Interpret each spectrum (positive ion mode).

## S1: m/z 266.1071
major [25-100%]: [182.0494 [C6H8N5S+ (*Nc1nc(SC)nc2nc[nH]c12)] 248.0967 [C11H14N5S+ (loss of H2O)] 266.1067 [precursor]]
moderate [5-25%]: [72.0807 [C4H10N+ (loss of C7H6N4OS)] 134.0462 [C5H4N5+ (loss of C6H12OS)] 137.0453 [C5H5N4O+ (loss of C6H11NS)] 152.0564 [C5H6N5O+ (loss of C6H10S)] 165.0229 [C6H5N4S+ (*c1nc(SC)nc2nc[nH]c12)] 194.0490 [C7H8N5S+ (*CNc1nc(SC)nc2nc[nH]c12)] 231.0688 [C11H11N4S+ (loss of H2O + NH3)]]
Likely CSc1nc(NCC=C(C)CO)c2[nH]cnc2n1 (C11H15N5OS, [M+H]+). Confidence 0.78. It comes off at 255 s.
Possible structures for C11H15N5OS [M+H]+ (probability): CSc1nc(NCC=C(C)CO)c2[nH]cnc2n1, p=0.78; none of these, p=0.22

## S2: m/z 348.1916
major [25-100%]: [95.0602 [C5H7N2+] 174.1026 [C10H12N3+ (loss of C8H14O4)] 225.0911 [C15H13O2+ (loss of C3H13N3O2)] 268.1804 [C17H22N3+ (loss of CH4O4)] 286.1911 [C17H24N3O+ (loss of CH2O3)] 304.2019 [C17H26N3O2+ (loss of CO2)]]
moderate [5-25%]: [68.0493 [C4H6N+] 80.0492 [C5H6N+] 107.0491 [C7H7O+] 285.1123]
Ion formula probably C18H26N3O4+. This ion alone may not settle the call. Confidence 0.68. It comes off at 261 s.

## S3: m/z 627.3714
major [25-100%]: [70.0651 [C4H8N+] 72.0807 [C4H10N+]]
moderate [5-25%]: [55.0545 [C4H7+] 86.0963 [C5H12N+] 91.0573 181.0970 [C9H13N2O2+] 209.0916 [C10H13N2O3+] 379.2330 407.2273 478.2647 [C23H36N5O6+ (loss of C6H15NO3)]]
Likely formula C29H50N6O9 ([M+H]+, ion C29H51N6O9+). Confidence 0.76. It comes off at 257 s.
Possible structures for C29H50N6O9 [M+H]+ (probability): CC(C)CC(NC(=O)C(C)NC(=O)C(NC(=O)C(NC(=O)C1CCCN1C(=O)C(N)CCC(=O)O)C(C)C)C(C)C)C(=O)O (in silico), p=0.12; none of these, p=0.88

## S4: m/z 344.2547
major [25-100%]: [72.0807 [C4H10N+] 86.0963 [C5H12N+] 141.0656 [C6H9N2O2+] 185.1649 [C10H21N2O+ (loss of C7H13NO3)] 213.1593 [C11H21N2O2+ (loss of C6H13NO2)] 326.2054]
moderate [5-25%]: [90.0548 [C3H8NO2+] 113.0706 [C5H9N2O+] 168.1383 [C10H18NO+ (loss of C7H16N2O3)] 308.1962]
Likely formula C17H33N3O4 ([M+H]+, ion C17H34N3O4+). Likely class: Polypeptides. Confidence 0.88. It comes off at 257 s.

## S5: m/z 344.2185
major [25-100%]: [72.0807 [C4H10N+] 86.0963 [C5H12N+] 185.1647 [C10H21N2O+ (loss of C6H9NO4)] 213.1596 [C11H21N2O2+ (loss of C5H9NO3)] 326.2062 [C16H28N3O4+ (loss of H2O)] 344.2166 [precursor]]
moderate [5-25%]: [113.0708 [C5H9N2O+] 141.0657 [C6H9N2O2+] 168.1381 [C10H18NO+ (loss of C6H12N2O4)] 308.1953 [C16H26N3O3+ (loss of 2 H2O)]]
Likely formula C16H29N3O5 ([M+H]+, ion C16H30N3O5+). Confidence 0.72. It comes off at 256 s.

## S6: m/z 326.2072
major [25-100%]: [114.0661 [C4H8N3O+] 308.1961 [C16H26N3O3+ (loss of H2O)] 326.2065 [precursor]]
moderate [5-25%]: [55.0545 [C4H7+] 81.0698 [C6H9+] 84.0805 [C5H10N+] 93.0699 [C7H9+] 120.0810 [C8H10N+] 290.1863 [C16H24N3O2+ (loss of 2 H2O)] 294.1814 [C15H24N3O3+ (loss of CH4O)]]
Ion formula probably C16H28N3O4+. A better scan would help confirm this. Confidence 0.73. It comes off at 261 s.

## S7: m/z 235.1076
major [25-100%]: [147.0915 [C9H11N2+ (loss of C3H4O3)] 191.0813 [C10H11N2O2+ (loss of C2H4O)] 217.0968 [C12H13N2O2+ (loss of H2O)] 235.1074 [precursor]]
moderate [5-25%]: [118.0648 [C8H8N+ (loss of C4H7NO3)] 145.0757 [C9H9N2+ (loss of C3H6O3)] 161.1072 [C10H13N2+ (loss of C2H2O3)] 173.0707 [C10H9N2O+ (loss of C2H6O2)] 189.1017 [C11H13N2O+ (loss of CH2O2)]]
minor [0-5%]: [107.0854 [C8H11+ (loss of C4H4N2O3)]]
Tentatively 4-(2-hydroxyethyl)-6,7-dimethyl-1H-quinoxaline-2,3-dione, Cc1cc2[nH]c(=O)c(=O)n(CCO)c2cc1C (C12H14N2O3, [M+H]+). Confidence 0.58. It comes off at 258 s.
Possible structures for C12H14N2O3 [M+H]+ (probability): 4-(2-hydroxyethyl)-6,7-dimethyl-1H-quinoxaline-2,3-dione, Cc1cc2[nH]c(=O)c(=O)n(CCO)c2cc1C, p=0.58; none of these, p=0.42

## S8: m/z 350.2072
major [25-100%]: [86.0963 [C5H12N+] 120.0807 [C8H10N+] 157.1333 [C8H17N2O+ (loss of C10H11NO3)]]
moderate [5-25%]: [84.0806 [C5H10N+] 166.0860 [C9H12NO2+ (loss of C9H16N2O2)] 185.1284 [C9H17N2O2+ (loss of C9H11NO2)] 191.1178 [C11H15N2O+ (loss of C7H13NO3)] 288.1964 304.1651 [C16H22N3O3+ (loss of C2H6O)]]
minor [0-5%]: [219.1125]
[M+H]+ of C18H27N3O4; a weak lead is Ala-Leu-Phe, CC(C)CC(NC(=O)C(C)N)C(=O)NC(Cc1ccccc1)C(=O)O or something close to it. Confidence 0.53. It comes off at 256 s.
Possible structures for C18H27N3O4 [M+H]+ (probability): Ala-Leu-Phe, CC(C)CC(NC(=O)C(C)N)C(=O)NC(Cc1ccccc1)C(=O)O, p=0.23; Ala-Ile-Phe, CCC(C)C(NC(=O)C(C)N)C(=O)NC(Cc1ccccc1)C(=O)O, p=0.04; Ala-Phe-Leu, CC(C)CC(NC(=O)C(Cc1ccccc1)NC(=O)C(C)N)C(=O)O, p=0.03; none of these, p=0.70

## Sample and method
Source: Mus musculus
MS platform: Q Exactive
Study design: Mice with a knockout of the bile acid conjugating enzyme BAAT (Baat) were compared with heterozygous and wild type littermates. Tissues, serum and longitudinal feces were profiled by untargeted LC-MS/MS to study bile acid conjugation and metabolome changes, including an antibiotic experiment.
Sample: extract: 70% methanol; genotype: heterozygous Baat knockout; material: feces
Title: BAAT knockout mouse metabolome
Tags: Mouse, bile acid, BAAT
